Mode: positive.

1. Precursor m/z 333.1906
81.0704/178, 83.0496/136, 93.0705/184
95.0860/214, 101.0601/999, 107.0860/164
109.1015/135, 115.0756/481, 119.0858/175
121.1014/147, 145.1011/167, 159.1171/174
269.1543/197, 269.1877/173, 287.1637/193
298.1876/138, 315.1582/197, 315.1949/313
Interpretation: C16H29O7+; most likely C16H28O7 as [M+H]+. No structure assigned. It comes off at 7.9 min.
Peaks: 81.0704 = C6H9+ | 83.0496 = C5H7O+ | 93.0705 = C7H9+ | 95.0860 = C7H11+ | 101.0601 = C5H9O2+ | 107.0860 = C8H11+ | 109.1015 = C8H13+ | 115.0756 = C6H11O2+ | 119.0858 = C9H11+ | 121.1014 = C9H13+ | 145.1011 = C11H13+ | 159.1171 = C12H15+

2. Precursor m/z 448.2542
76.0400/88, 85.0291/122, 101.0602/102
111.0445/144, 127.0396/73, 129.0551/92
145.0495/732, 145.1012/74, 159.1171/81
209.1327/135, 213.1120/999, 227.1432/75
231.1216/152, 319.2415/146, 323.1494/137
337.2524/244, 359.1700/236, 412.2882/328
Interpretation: Tentative composition C21H38NO9+. This ion alone may not settle the call. It comes off at 7.9 min.
Peaks: 76.0400 = C2H6NO2+ | 85.0291 = C4H5O2+ | 101.0602 = C5H9O2+ | 111.0445 = C6H7O2+ | 127.0396 = C6H7O3+ | 129.0551 = C6H9O3+ | 145.0495 = C6H9O4+ | 145.1012 = C11H13+ | 159.1171 = C12H15+ | 209.1327 = C16H17+ | 213.1120 = C11H17O4+ | 227.1432 = C16H19O+ | 359.1700 = C17H27O8+

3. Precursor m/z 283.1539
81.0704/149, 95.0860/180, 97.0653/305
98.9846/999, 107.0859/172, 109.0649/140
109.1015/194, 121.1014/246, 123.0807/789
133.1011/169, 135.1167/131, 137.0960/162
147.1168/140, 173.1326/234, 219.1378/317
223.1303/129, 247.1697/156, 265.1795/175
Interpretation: C15H23O5+; most likely C15H22O5 as [M+H]+. No structure assigned. It comes off at 8.4 min.
Peaks: 81.0704 = C6H9+ | 95.0860 = C7H11+ | 97.0653 = C6H9O+ | 107.0859 = C8H11+ | 109.0649 = C7H9O+ | 109.1015 = C8H13+ | 121.1014 = C9H13+ | 123.0807 = C8H11O+ | 133.1011 = C10H13+ | 135.1167 = C10H15+ | 137.0960 = C9H13O+ | 147.1168 = C11H15+ | 173.1326 = C13H17+ | 219.1378 = C14H19O2+
Candidates for C15H22O5 [M+H]+, with the chance of each: artemisinin, CC1CCC2C(C)C(=O)OC3OC4(C)CCC1C32OO4 0.14 | CC1CCC2C(C)(C=O)OC3OC4(C)CCC1C32OO4 0.04 | CC1CCC2CC(=O)OC3(C)OC4(C)CCC1C23OO4 0.04 | other 0.78

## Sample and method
Source given for the study: environmental samples
MS platform: Q Exactive
Material: seawater dissolved organic matter
Method: C18 reverse phase, Q Exactive
Depth (m): 10
Setting: reef
Extract: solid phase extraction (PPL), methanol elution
Data set: DOM samples from Aruba 2019
